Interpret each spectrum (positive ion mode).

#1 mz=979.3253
LARGE, >33% at m/z 501.1573.
MEDIUM, 8-33% at m/z 758.0579; 749.2069 [C29H42NaO21+]; 705.2131 [C26H41O22+]; 537.5871; 519.1402; 517.1303; 513.0779; 502.1639; 497.1804; 439.0456; 315.0864 [C17H15O6+]; 281.1156; 251.1006; 153.0513 [C6H10NaO3+].
SMALL, <8% at m/z 503.1798; 501.2314; 479.1115; 271.0287; 187.0866; 186.0845; 185.0821 [C9H13O4+].
Result: Composition C40H60NaO26+; not identified further. A better scan would help confirm this. Confidence 0.95. Retention time: 2.3 min.

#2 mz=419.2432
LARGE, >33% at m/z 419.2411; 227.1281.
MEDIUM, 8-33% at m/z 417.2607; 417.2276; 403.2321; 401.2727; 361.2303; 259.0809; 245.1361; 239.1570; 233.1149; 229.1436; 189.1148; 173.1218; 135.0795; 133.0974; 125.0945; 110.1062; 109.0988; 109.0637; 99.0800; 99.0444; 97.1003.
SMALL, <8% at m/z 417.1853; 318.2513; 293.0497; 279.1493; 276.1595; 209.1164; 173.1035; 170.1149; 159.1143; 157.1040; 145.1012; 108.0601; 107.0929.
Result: Fragments with one fitting formula: 145.1012 C11H13+, 99.0444 C5H7O2+, 97.1003 C7H13+. Formula: undetermined. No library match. Retention time: 4.6 min.

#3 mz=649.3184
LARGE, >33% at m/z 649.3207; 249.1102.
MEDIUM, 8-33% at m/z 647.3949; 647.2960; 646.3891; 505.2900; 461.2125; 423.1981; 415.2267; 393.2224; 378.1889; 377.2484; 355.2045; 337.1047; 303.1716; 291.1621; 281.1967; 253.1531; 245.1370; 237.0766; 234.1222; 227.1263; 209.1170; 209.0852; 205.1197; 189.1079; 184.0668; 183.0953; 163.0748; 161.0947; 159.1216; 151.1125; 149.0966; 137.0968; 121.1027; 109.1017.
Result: Fragments with one fitting formula: 151.1125 C10H15O+, 149.0966 C10H13O+, 137.0968 C9H13O+, 109.1017 C8H13+. Formula: undetermined. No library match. Retention time: 5.4 min.

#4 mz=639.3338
LARGE, >33% at m/z 639.3355 [C31H52NaO12+ (precursor)]; 227.1256 [C10H20NaO4+].
MEDIUM, 8-33% at m/z 637.4128; 637.3418; 591.3388; 565.2974; 467.2155 [C20H35O12+]; 453.1799; 451.2301; 449.2144 [C22H34NaO8+]; 435.2260; 399.1423; 397.2068 [C17H33O10+]; 390.2662; 343.2274 [C22H31O3+]; 327.1784; 310.1567 [C20H22O3+•]; 294.1891; 268.1660; 265.1450 [C15H21O4+]; 251.1230; 237.1124 [C13H17O4+]; 227.1675; 219.0620 [C10H12NaO4+]; 211.1877; 207.1354 [C11H20NaO2+]; 205.0855 [C12H13O3+]; 193.1302; 191.1069 [C12H15O2+]; 189.1126 [C9H17O4+]; 187.1659; 163.1119 [C11H15O+]; 155.1062 [C9H15O2+]; 151.1136; 149.1323 [C11H17+]; 137.0976.
Result: Tentative composition C31H52NaO12+. Retention time: 5.4 min.

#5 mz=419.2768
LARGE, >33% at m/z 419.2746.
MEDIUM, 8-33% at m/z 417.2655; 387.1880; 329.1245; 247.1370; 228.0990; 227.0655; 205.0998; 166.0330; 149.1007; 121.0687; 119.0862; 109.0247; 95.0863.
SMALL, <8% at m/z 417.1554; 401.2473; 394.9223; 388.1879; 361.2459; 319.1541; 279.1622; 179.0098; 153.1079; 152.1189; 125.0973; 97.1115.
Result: Fragments with one fitting formula: 119.0862 C9H11+, 95.0863 C7H11+. Formula: undetermined. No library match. Retention time: 5.4 min.

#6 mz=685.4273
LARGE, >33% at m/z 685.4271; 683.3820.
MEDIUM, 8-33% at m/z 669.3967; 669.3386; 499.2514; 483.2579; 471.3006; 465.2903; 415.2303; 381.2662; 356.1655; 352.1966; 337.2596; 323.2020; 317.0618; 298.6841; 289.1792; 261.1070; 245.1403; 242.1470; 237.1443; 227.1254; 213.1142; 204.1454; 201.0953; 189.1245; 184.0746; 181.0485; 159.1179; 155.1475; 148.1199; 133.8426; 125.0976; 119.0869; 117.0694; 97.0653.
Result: Fragments with one fitting formula: 159.1179 C12H15+, 117.0694 C9H9+, 97.0653 C6H9O+. Formula: undetermined. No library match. Retention time: 5.7 min.

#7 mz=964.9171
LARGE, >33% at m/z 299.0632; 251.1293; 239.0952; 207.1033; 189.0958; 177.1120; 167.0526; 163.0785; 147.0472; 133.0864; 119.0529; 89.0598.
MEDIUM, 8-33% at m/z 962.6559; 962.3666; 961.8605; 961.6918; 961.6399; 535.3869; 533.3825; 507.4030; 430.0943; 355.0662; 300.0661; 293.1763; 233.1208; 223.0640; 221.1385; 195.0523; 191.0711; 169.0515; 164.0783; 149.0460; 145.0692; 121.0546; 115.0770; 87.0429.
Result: Fragments with one fitting formula: 133.0864 C6H13O3+, 89.0598 C4H9O2+. Possible markers: 133.0864 (polyethylene glycol unit), 89.0598 (polyethylene glycol unit). Formula: undetermined. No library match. Retention time: 8.4 min.

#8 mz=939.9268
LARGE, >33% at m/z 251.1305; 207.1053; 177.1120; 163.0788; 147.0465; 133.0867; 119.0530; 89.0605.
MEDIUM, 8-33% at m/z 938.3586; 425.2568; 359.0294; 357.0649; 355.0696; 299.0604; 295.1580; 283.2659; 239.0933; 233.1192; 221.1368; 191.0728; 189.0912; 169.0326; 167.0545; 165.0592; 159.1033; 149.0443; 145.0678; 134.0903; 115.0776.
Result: Fragments with one fitting formula: 133.0867 C6H13O3+, 89.0605 C4H9O2+. Possible markers: 133.0867 (polyethylene glycol unit), 89.0605 (polyethylene glycol unit). Formula: undetermined. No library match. Retention time: 8.6 min.

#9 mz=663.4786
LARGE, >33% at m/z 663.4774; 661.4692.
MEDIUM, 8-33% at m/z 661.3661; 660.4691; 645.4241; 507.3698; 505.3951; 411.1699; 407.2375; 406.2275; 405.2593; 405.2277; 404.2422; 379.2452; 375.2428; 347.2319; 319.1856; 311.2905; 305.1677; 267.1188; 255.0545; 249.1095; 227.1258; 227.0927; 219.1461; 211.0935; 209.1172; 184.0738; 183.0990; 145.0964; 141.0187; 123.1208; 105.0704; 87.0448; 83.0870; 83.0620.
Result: Fragments with one fitting formula: 145.0964 C6H13N2O2+, 105.0704 C8H9+, 87.0448 C4H7O2+. Formula: undetermined. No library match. Retention time: 8.6 min.

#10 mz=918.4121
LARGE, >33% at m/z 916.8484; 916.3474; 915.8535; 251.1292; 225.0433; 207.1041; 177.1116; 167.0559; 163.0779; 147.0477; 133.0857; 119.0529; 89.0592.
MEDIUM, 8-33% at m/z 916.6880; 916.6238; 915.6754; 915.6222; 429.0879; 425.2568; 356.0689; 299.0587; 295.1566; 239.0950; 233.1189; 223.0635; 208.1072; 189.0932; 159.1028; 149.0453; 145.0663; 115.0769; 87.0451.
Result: Fragments with one fitting formula: 89.0592 C4H9O2+, 87.0451 C4H7O2+. Possible markers: 89.0592 (polyethylene glycol unit). Formula: undetermined. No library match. Retention time: 8.6 min.

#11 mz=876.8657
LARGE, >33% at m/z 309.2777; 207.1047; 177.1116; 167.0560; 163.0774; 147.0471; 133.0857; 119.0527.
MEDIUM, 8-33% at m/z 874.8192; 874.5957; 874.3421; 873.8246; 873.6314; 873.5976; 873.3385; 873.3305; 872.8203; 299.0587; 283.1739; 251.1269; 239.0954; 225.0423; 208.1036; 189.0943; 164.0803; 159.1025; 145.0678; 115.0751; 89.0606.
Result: Fragments with one fitting formula: 159.1025 C8H15O3+, 89.0606 C4H9O2+. Possible markers: 89.0606 (polyethylene glycol unit). Formula: undetermined. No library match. Retention time: 9.0 min.

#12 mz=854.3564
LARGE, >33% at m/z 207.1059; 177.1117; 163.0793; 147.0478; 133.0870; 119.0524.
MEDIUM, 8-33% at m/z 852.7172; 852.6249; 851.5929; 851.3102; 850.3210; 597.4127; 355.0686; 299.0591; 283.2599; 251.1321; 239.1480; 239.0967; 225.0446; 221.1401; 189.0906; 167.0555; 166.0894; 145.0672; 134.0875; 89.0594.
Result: Fragments with one fitting formula: 133.0870 C6H13O3+, 89.0594 C4H9O2+. Possible markers: 133.0870 (polyethylene glycol unit), 89.0594 (polyethylene glycol unit). Formula: undetermined. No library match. Retention time: 9.2 min.

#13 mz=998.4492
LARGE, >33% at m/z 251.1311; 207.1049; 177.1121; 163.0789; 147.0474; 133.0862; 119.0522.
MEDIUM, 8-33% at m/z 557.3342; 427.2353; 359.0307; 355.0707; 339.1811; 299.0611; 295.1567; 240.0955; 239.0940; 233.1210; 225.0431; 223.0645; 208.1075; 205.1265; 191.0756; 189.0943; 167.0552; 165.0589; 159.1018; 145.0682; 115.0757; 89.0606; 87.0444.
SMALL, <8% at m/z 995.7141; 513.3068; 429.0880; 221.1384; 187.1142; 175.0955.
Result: Fragments with one fitting formula: 133.0862 C6H13O3+, 115.0757 C6H11O2+, 89.0606 C4H9O2+, 87.0444 C4H7O2+. Possible markers: 133.0862 (polyethylene glycol unit), 89.0606 (polyethylene glycol unit). Formula: undetermined. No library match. Retention time: 9.2 min.

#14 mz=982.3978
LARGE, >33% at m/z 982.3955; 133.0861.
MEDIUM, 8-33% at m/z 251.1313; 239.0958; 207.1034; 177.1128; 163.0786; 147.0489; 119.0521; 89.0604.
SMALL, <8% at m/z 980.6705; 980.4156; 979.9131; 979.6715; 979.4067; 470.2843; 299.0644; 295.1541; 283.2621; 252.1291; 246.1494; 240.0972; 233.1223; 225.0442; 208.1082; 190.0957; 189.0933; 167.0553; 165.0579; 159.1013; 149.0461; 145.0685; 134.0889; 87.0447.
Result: Fragments with one fitting formula: 89.0604 C4H9O2+, 87.0447 C4H7O2+. Possible markers: 89.0604 (polyethylene glycol unit). Formula: undetermined. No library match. Retention time: 9.2 min.

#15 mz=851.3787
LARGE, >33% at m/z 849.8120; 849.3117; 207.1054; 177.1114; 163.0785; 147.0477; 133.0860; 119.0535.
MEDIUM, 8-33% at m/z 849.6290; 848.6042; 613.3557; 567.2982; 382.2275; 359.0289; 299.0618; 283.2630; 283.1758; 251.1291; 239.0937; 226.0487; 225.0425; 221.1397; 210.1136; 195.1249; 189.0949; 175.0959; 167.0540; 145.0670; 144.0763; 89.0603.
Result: Fragments with one fitting formula: 144.0763 C5H10N3O2+, 89.0603 C4H9O2+. Possible markers: 89.0603 (polyethylene glycol unit). Formula: undetermined. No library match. Retention time: 9.4 min.

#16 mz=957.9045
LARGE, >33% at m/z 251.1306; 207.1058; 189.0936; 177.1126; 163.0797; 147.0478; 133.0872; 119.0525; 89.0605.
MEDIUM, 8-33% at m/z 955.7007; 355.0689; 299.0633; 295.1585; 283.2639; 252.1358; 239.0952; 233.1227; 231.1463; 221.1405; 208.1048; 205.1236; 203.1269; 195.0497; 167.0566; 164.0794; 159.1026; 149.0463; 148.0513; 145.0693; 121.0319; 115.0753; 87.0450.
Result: Fragments with one fitting formula: 159.1026 C8H15O3+, 89.0605 C4H9O2+, 87.0450 C4H7O2+. Possible markers: 89.0605 (polyethylene glycol unit). Formula: undetermined. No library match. Retention time: 9.4 min.

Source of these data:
Organism: Homo sapiens
Instrument: maXis
Time: lab visit
Extract: methanol 100%
Side: Right
Material: face skin swab
Method: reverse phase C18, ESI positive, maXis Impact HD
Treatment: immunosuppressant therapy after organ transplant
Clinical group: transplant recipients, chronic illness
Title: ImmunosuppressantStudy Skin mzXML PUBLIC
